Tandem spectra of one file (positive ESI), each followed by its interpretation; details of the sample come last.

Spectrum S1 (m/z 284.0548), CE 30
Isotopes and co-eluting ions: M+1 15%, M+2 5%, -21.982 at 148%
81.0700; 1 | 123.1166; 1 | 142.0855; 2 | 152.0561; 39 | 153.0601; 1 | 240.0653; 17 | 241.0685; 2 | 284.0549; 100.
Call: Tentative composition C10H15NNaO5S+. Another ion of the same compound would help confirm this. It comes off at 601 s.
Peak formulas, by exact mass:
- 284.0549: C10H15NNaO5S+ (precursor)
- 240.0653: C9H15NNaO3S+ (CO2 lost)
- 152.0561: C4H10NO5+
- 142.0855: C7H12NO2+

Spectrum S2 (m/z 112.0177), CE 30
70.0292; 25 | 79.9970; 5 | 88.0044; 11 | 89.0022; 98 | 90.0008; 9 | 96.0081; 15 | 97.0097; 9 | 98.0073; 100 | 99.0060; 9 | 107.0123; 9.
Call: Not annotated. It comes off at 658 s.

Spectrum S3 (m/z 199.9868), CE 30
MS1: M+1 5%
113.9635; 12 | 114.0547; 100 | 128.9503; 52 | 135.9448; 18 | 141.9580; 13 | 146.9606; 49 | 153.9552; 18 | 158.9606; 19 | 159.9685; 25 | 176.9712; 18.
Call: Reads as inorganic or metal-containing ion. It comes off at 543 s.

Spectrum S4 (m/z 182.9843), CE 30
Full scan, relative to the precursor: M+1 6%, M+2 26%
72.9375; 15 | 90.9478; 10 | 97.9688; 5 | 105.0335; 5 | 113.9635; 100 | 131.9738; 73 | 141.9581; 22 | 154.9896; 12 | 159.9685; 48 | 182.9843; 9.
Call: Reads as inorganic or metal-containing ion. It comes off at 573 s.

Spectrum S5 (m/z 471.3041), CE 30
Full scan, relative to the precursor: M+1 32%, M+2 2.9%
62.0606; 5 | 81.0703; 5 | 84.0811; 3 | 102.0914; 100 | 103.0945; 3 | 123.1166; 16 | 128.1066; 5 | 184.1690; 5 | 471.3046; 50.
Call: Tentative composition C24H43N2O7+. It comes off at 588 s.
Peak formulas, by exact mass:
- 471.3046: C24H43N2O7+ (precursor)
- 184.1690: C11H22NO+
- 128.1066: C7H14NO+
- 123.1166: C9H15+
- 102.0914: C5H12NO+
- 81.0703: C6H9+
- 62.0606: C2H8NO+

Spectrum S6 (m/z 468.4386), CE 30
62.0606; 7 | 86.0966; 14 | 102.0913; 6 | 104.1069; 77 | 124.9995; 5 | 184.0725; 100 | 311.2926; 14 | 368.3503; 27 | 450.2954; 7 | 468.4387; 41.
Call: By mass alone: 104.1069 C5H14NO+, 102.0913 C5H12NO+, 86.0966 C5H12N+, 62.0606 C2H8NO+. The spectrum may be mixed. It comes off at 703 s.

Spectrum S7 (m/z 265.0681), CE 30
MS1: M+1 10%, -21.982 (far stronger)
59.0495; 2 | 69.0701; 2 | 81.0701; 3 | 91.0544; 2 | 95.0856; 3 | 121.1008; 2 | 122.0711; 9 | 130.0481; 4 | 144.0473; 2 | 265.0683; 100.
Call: The ion is C12H10N4NaO2+. Another ion of the same compound would help confirm this. It comes off at 566 s.

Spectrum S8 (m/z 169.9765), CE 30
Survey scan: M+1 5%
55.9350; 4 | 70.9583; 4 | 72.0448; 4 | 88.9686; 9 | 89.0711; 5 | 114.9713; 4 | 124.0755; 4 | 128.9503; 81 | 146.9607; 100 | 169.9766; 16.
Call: Reads as inorganic or metal-containing ion. It comes off at 555 s.

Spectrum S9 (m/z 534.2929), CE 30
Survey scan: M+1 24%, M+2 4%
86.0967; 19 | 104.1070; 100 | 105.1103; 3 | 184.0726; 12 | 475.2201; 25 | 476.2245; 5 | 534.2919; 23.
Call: Likely the lipid LPC 16:0 (C24H50NO7P, [M+K]+). It comes off at 639 s.
Peak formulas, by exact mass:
- 534.2919: C24H50KNO7P+ (precursor)
- 475.2201: C21H41KO7P+ (C3H9N lost)
- 104.1070: C5H14NO+
- 86.0967: C5H12N+

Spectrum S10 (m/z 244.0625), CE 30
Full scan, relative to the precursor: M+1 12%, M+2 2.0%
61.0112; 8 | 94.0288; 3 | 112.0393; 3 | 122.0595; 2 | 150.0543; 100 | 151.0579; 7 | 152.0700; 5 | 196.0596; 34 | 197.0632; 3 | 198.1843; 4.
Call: Ion C10H14NO4S+, likely [M+H]+ of C10H13NO4S; structure open. Class: Carboxylic acids and derivatives. It comes off at 555 s.
Candidates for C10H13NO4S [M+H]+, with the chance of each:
- CSCCC(C(=O)O)N1C(=O)C=C(C)C1=O (0.31)
- 2-(furan-2-carbonylamino)-4-methylsulfanylbutanoic acid, CSCCC(NC(=O)c1ccco1)C(=O)O (0.08)
- other (0.61)
Peak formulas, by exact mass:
- 196.0596: C9H10NO4+ (CH4S lost)
- 152.0700: C8H10NO2+ (C2H4O2S lost)
- 150.0543: C8H8NO2+ (C2H6O2S lost)
- 61.0112: C2H5S+

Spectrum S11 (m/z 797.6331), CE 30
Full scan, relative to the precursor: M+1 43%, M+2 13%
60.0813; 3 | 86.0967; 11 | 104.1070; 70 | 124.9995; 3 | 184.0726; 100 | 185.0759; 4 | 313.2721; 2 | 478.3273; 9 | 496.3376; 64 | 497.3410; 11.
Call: By mass alone: 104.1070 C5H14NO+, 86.0967 C5H12N+. It comes off at 641 s.

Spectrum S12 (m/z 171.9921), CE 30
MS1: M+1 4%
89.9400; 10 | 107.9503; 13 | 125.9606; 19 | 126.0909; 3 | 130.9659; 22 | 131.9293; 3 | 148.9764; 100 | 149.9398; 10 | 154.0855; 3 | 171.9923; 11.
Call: Reads as inorganic or metal-containing ion. It comes off at 562 s.

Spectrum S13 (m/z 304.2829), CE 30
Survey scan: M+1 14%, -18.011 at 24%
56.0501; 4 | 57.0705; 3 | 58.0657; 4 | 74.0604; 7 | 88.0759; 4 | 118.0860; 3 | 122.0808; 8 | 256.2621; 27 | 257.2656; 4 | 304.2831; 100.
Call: The ion is C17H38NO3+. Class: Organonitrogen compounds. It comes off at 629 s.
Peak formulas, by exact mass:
- 304.2831: C17H38NO3+ (precursor)
- 122.0808: C4H12NO3+
- 118.0860: C5H12NO2+
- 88.0759: C4H10NO+
- 74.0604: C3H8NO+
- 58.0657: C3H8N+
- 57.0705: C4H9+
- 56.0501: C3H6N+

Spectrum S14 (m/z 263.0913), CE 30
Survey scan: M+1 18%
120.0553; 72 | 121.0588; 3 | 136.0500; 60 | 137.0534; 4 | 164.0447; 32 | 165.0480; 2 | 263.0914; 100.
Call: Ion C15H11N4O+, likely [M+H]+ of C15H10N4O; structure open. It comes off at 539 s.
Peak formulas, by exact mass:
- 263.0914: C15H11N4O+ (precursor)
- 136.0500: C6H6N3O+
- 120.0553: C6H6N3+

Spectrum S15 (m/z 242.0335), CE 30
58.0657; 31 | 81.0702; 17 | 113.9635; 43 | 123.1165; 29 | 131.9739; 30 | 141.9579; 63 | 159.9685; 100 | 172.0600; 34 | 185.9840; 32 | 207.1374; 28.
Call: By mass alone: 81.0702 C6H9+. It comes off at 537 s.

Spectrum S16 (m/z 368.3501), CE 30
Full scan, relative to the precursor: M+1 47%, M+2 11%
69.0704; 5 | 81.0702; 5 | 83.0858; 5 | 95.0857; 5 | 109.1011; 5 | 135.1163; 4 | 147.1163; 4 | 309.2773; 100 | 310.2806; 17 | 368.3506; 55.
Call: Tentatively the lipid FA 18:1 ester of choline (C23H46NO2, [M]+). It comes off at 689 s.
Peak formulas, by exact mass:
- 368.3506: C23H46NO2+ (precursor)
- 309.2773: C20H37O2+ (C3H9N lost)
- 147.1163: C11H15+
- 135.1163: C10H15+
- 109.1011: C8H13+
- 95.0857: C7H11+
- 83.0858: C6H11+
- 81.0702: C6H9+
- 69.0704: C5H9+

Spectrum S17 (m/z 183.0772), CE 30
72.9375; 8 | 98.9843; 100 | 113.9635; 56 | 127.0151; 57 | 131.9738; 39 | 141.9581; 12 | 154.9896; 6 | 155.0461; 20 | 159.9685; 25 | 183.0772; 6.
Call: [M+H]+ of C6H15O4P; best candidate, uncertain: Triethyl phosphate, CCOP(=O)(OCC)OCC. This spectrum alone may not be enough to confirm it. The spectrum may be mixed. It comes off at 595 s.
Candidates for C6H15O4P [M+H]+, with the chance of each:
- Triethyl phosphate, CCOP(=O)(OCC)OCC (0.68)
- other (0.32)
Peak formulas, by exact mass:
- 183.0772: C6H16O4P+ (precursor)
- 155.0461: C4H12O4P+ (C2H4 lost)
- 127.0151: C2H8O4P+ (C4H8 lost)
- 98.9843: H4O4P+ (C6H12 lost)

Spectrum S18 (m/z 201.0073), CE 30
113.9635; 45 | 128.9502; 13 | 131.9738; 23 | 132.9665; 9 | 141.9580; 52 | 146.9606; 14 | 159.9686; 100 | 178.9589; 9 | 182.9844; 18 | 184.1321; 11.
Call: Reads as inorganic or metal-containing ion. It comes off at 551 s.

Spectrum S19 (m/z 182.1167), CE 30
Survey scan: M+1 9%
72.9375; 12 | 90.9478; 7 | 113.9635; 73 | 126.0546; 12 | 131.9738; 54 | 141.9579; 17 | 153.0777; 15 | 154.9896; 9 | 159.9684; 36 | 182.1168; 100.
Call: The ion is C10H16NO2+. Possibly formed in the source. Much of the strong signal is not assigned to this ion. It comes off at 540 s.

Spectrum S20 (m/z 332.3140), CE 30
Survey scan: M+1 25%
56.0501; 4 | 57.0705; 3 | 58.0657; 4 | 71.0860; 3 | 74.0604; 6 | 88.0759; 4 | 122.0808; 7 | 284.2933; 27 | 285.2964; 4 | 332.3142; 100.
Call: Tentative composition C19H42NO3+. It comes off at 657 s.
Candidates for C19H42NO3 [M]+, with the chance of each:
- CCCCCCCCCCCCCCC[N+](O)(CCO)CCO (in silico) (0.14)
- other (0.86)
Peak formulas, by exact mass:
- 332.3142: C19H42NO3+ (precursor)
- 122.0808: C4H12NO3+
- 88.0759: C4H10NO+
- 74.0604: C3H8NO+
- 71.0860: C5H11+
- 58.0657: C3H8N+
- 57.0705: C4H9+
- 56.0501: C3H6N+

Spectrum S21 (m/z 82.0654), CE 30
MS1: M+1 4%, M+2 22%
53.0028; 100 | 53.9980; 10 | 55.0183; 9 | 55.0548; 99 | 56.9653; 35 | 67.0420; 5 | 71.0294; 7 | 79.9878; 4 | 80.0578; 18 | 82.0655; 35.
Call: Losses from the precursor: HCN to 55.0548. It comes off at 541 s.

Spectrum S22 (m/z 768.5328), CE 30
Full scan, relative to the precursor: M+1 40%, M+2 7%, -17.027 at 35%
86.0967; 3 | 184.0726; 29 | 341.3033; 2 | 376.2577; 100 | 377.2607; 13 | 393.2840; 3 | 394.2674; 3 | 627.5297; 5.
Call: [2M+NH4]+ of C21H33N3O3; best candidate, uncertain: CC(C)(C)C(=O)Nc1cc(NC(=O)C(C)(C)C)cc(NC(=O)C(C)(C)C)c1. Class: Benzene and substituted derivatives. Another ion of the same compound would help confirm this. It comes off at 696 s.
Peak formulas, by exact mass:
- 627.5297: C37H67N6O2+
- 184.0726: C9H12O4+•

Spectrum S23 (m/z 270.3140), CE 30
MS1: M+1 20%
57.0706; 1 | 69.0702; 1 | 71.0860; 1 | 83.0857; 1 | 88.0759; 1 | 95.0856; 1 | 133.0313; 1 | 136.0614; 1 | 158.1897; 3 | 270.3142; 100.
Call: Tentative composition C18H40N+. Class: Organonitrogen compounds. It comes off at 650 s.
Peak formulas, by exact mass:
- 270.3142: C18H40N+ (precursor)
- 158.1897: C10H24N+
- 83.0857: C6H11+
- 71.0860: C5H11+
- 69.0702: C5H9+
- 57.0706: C4H9+

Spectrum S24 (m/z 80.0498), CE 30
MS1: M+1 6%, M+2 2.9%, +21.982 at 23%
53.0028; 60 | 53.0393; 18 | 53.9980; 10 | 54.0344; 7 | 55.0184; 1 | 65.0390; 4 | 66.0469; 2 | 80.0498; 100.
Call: Losses from the precursor: HCN to 53.0393. By mass alone: 65.0390 C5H5+. It comes off at 594 s.

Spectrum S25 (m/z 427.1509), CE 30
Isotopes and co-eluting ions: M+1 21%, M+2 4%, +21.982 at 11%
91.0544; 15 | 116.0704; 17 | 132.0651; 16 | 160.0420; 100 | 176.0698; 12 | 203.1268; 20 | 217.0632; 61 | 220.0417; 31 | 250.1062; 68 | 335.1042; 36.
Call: Formula candidates: C19H27N2O7S+ (91% of fragment height). Top candidate: [M+H]+ of C19H26N2O7S. If C19H27N2O7S+: peaks explained: 335.1042 C16H19N2O4S+, 250.1062 C13H16NO4+, 220.0417 C11H10NO2S+, 217.0632 C8H13N2O3S+, 203.1268 C10H19O4+, 176.0698 C10H10NO2+, 160.0420 C6H10NO2S+, 132.0651 C5H10NO3+, 116.0704 C5H10NO2+, 91.0544 C7H7+. It comes off at 561 s.

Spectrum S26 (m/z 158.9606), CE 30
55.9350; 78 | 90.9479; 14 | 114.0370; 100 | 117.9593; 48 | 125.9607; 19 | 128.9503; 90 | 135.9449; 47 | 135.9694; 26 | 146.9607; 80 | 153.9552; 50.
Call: Reads as inorganic or metal-containing ion. It comes off at 563 s.

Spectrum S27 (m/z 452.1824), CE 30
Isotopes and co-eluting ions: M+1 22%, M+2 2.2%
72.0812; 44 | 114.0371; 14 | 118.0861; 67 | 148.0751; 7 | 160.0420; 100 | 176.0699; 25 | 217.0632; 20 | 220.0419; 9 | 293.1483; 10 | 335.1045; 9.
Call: Formula candidates: C21H30N3O6S+ (87% of fragment height). Top candidate: [M+H]+ of C21H29N3O6S. If C21H30N3O6S+: peaks explained: 335.1045 C16H19N2O4S+, 293.1483 C15H21N2O4+, 220.0419 C11H10NO2S+, 217.0632 C8H13N2O3S+, 176.0699 C10H10NO2+, 160.0420 C6H10NO2S+, 148.0751 C9H10NO+, 118.0861 C5H12NO2+, 114.0371 C5H8NS+, 72.0812 C4H10N+. It comes off at 597 s.

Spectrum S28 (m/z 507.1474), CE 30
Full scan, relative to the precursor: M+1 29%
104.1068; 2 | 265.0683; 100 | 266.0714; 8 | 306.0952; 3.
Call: Tentative composition C24H20N8NaO4+. It comes off at 567 s.

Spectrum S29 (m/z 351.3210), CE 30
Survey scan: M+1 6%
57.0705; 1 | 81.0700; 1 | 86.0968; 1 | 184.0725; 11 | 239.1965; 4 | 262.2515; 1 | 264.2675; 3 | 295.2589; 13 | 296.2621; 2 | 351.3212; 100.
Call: Losses from the precursor: C4H8 to 295.2589. By mass alone: 86.0968 C5H12N+, 81.0700 C6H9+. It comes off at 678 s.

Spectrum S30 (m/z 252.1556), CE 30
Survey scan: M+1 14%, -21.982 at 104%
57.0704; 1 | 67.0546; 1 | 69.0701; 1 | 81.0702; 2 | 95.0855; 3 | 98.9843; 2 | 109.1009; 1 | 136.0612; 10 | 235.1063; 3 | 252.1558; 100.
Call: Ion C12H23NNaO3+, likely [M+Na]+ of C12H23NO3; structure open. Class: Fatty Acyls. Another ion of the same compound would help confirm this. It comes off at 600 s.
Peak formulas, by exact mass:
- 252.1558: C12H23NNaO3+ (precursor)
- 109.1009: C8H13+
- 95.0855: C7H11+
- 81.0702: C6H9+
- 69.0701: C5H9+
- 67.0546: C5H7+
- 57.0704: C4H9+

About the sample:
Species: Homo sapiens
Strain: RKO
Material: colorectal cancer cells
Time: 72 h pyruvate deprivation
Genotype: SIRT3 knockdown (shSIRT3)
Method: positive mode, HSS T3 reversed phase
Treatment: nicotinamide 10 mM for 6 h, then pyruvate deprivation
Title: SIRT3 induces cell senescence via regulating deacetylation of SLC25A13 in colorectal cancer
